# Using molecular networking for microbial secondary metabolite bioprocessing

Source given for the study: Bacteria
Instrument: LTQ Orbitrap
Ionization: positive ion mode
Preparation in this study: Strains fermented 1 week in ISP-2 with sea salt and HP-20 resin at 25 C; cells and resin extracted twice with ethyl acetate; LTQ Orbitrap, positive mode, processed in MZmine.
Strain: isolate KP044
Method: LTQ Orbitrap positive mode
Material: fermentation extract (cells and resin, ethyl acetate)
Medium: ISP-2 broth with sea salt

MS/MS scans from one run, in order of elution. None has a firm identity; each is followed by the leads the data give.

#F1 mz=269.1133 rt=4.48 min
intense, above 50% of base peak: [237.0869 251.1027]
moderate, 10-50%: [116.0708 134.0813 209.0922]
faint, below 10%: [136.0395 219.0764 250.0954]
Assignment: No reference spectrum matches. No formula scored well. Fragments with one fitting formula: 134.0813 C5H12NO3+, 116.0708 C5H10NO2+.

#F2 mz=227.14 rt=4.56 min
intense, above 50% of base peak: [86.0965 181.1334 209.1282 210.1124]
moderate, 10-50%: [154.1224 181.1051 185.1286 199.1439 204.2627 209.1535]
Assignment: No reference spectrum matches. No formula scored well. Fragments with one fitting formula: 154.1224 C9H16NO+, 86.0965 C5H12N+. Commonly read as 86.0965 (leucine or isoleucine immonium), though other structures fit.

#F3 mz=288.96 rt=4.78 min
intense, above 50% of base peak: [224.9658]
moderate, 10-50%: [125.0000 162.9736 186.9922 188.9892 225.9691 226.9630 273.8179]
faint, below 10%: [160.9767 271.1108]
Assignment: Likely inorganic or metal-containing ion.

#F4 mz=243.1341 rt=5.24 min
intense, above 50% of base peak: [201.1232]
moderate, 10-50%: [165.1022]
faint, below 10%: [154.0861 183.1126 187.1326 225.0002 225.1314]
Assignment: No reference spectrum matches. No formula scored well. Fragments with one fitting formula: 165.1022 C9H13N2O+, 154.0861 C8H12NO2+.

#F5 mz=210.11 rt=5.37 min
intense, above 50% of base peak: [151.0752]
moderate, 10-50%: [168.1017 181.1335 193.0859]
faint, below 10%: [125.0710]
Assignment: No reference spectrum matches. No formula scored well. Fragments with one fitting formula: 168.1017 C9H14NO2+.

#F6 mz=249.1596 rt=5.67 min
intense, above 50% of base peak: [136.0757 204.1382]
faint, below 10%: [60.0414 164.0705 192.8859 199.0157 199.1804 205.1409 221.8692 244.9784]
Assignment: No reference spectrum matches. No formula scored well. Fragments with one fitting formula: 136.0757 C8H10NO+. Commonly read as 136.0757 (tyrosine immonium), though other structures fit.

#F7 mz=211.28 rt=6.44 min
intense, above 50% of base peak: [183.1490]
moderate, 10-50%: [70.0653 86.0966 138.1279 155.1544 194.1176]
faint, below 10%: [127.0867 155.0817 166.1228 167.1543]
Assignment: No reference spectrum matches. No formula scored well.

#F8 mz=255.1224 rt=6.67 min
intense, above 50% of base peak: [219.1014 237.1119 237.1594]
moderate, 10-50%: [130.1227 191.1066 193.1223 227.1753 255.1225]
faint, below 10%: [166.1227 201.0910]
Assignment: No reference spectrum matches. No formula scored well.

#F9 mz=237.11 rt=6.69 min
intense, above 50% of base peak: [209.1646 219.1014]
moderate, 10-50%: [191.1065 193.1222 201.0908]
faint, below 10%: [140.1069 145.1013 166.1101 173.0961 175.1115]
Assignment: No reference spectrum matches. No formula scored well.

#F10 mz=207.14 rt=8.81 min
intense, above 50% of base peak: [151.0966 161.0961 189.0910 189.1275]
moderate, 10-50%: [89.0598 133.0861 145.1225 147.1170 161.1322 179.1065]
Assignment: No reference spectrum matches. No formula scored well. Fragments with one fitting formula: 147.1170 C11H15+, 145.1225 C8H17O2+, 89.0598 C4H9O2+. Commonly read as 89.0598 (polyethylene glycol unit), though other structures fit.

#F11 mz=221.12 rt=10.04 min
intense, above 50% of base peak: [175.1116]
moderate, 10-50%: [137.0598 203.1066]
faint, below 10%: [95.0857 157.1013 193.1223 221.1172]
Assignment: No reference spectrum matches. No formula scored well.

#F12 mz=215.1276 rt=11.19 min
intense, above 50% of base peak: [197.1167]
moderate, 10-50%: [123.1168 151.1116 169.1221 179.1064]
faint, below 10%: [95.0856 133.1012 161.0960]
Assignment: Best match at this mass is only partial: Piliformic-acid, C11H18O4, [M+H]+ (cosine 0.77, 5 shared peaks). No formula scored well. Fragments with one fitting formula: 169.1221 C10H17O2+, 151.1116 C10H15O+, 123.1168 C9H15+.

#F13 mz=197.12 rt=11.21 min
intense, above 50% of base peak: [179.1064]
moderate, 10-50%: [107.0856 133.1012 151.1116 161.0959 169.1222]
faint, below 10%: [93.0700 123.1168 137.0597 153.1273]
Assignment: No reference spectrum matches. No formula scored well.

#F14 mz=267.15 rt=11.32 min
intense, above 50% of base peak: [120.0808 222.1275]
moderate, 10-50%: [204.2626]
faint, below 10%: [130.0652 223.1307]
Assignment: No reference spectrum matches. No formula scored well. Fragments with one fitting formula: 130.0652 C9H8N+, 120.0808 C8H10N+. Commonly read as 120.0808 (phenylalanine immonium), though other structures fit.

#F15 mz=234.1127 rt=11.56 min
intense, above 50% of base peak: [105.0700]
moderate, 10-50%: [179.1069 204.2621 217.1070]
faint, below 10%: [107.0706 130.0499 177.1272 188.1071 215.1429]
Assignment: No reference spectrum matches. No formula scored well. Fragments with one fitting formula: 130.0499 C5H8NO3+, 105.0700 C8H9+.

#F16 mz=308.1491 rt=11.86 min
intense, above 50% of base peak: [188.0705 206.0810 290.1383]
moderate, 10-50%: [178.0862 224.0916]
faint, below 10%: [105.0336 262.1436 273.8178]
Assignment: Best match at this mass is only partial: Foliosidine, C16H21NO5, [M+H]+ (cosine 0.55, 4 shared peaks). No formula scored well.

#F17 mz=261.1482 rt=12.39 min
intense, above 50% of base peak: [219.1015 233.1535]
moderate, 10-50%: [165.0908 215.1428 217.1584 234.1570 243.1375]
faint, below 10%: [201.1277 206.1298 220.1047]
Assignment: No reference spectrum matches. No formula scored well. Fragments with one fitting formula: 165.0908 C10H13O2+.

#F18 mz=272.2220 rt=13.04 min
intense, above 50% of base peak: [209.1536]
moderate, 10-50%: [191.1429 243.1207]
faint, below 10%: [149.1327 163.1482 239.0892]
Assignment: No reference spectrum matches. No formula scored well.

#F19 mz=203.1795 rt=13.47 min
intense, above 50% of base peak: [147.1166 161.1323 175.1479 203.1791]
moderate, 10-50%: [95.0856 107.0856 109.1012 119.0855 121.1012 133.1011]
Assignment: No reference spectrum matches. No formula scored well. Fragments with one fitting formula: 161.1323 C12H17+, 147.1166 C11H15+, 133.1011 C10H13+, 121.1012 C9H13+, 119.0855 C9H11+, 109.1012 C8H13+, 107.0856 C8H11+, 95.0856 C7H11+.

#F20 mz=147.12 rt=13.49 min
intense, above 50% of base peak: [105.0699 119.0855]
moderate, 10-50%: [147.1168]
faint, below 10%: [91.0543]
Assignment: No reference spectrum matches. No formula scored well.

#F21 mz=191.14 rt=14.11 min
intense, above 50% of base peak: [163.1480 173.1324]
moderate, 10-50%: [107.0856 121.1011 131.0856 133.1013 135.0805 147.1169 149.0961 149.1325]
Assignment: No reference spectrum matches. No formula scored well. Fragments with one fitting formula: 149.1325 C11H17+, 147.1169 C11H15+, 133.1013 C10H13+, 131.0856 C10H11+, 121.1011 C9H13+.

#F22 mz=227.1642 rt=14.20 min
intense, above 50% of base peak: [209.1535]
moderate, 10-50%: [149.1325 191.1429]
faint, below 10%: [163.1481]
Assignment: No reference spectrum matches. No formula scored well. Fragments with one fitting formula: 163.1481 C12H19+, 149.1325 C11H17+.

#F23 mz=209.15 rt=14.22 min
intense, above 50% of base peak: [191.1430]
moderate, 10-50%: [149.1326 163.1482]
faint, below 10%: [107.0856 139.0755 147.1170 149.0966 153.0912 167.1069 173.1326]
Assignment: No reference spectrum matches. No formula scored well.

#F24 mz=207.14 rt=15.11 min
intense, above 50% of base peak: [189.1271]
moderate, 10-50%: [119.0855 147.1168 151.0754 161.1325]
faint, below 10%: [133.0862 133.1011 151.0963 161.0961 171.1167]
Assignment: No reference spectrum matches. No formula scored well.

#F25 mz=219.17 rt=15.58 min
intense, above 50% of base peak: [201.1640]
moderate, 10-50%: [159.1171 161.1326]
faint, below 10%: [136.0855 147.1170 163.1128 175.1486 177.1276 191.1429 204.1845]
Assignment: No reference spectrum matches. No formula scored well.

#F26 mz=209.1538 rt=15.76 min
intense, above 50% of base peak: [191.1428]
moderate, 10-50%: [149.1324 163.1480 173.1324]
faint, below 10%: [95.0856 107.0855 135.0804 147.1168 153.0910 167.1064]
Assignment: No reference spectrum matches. No formula scored well. Fragments with one fitting formula: 163.1480 C12H19+, 153.0910 C9H13O2+, 149.1324 C11H17+, 107.0855 C8H11+.

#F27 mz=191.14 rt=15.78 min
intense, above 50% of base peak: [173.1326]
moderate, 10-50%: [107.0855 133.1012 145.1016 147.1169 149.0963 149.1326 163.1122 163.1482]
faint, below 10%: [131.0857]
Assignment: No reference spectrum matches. No formula scored well. Fragments with one fitting formula: 149.1326 C11H17+, 147.1169 C11H15+, 133.1012 C10H13+, 131.0857 C10H11+.

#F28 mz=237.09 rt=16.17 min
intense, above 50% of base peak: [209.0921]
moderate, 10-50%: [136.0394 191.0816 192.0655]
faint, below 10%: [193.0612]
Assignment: Probably not a sample metabolite as such: calcium adduct ion, CaC10H17N2O2+.

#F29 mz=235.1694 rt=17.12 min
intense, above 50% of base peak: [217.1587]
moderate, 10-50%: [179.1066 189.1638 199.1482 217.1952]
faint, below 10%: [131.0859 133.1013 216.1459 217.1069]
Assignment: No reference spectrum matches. No formula scored well.

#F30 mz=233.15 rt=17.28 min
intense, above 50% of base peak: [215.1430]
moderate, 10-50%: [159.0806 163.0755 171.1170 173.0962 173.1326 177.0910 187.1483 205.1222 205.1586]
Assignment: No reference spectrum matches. No formula scored well.
